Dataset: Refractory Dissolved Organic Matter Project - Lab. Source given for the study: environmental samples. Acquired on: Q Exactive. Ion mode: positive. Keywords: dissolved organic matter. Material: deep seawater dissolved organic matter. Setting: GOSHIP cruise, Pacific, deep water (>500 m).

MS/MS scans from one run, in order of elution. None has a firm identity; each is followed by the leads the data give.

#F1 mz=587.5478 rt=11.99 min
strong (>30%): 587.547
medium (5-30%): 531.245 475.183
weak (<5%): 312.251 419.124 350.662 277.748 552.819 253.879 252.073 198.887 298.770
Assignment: Tentative composition C36H72N2NaO2+. Another ion of the same compound would help confirm this.

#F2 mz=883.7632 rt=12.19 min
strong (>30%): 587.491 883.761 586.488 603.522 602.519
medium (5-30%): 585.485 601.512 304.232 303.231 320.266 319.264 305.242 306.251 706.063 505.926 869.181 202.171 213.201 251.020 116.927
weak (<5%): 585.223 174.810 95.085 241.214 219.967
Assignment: Tentative composition C55H102NaO6+. The selected precursor is its M+2 isotope peak. (p = 0.71)

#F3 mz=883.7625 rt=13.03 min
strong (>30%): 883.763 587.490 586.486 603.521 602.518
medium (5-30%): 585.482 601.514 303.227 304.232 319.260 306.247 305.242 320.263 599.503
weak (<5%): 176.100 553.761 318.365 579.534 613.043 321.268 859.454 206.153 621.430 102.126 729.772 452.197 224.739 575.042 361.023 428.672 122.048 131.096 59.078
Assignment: Tentative composition C55H102NaO6+. The selected precursor is its M+2 isotope peak.

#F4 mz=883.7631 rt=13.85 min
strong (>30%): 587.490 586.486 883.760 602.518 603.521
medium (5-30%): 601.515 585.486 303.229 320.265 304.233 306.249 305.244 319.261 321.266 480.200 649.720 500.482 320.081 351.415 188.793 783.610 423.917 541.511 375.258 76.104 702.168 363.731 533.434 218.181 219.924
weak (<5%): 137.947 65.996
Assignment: Tentative composition C55H102NaO6+. The selected precursor is its M+2 isotope peak.
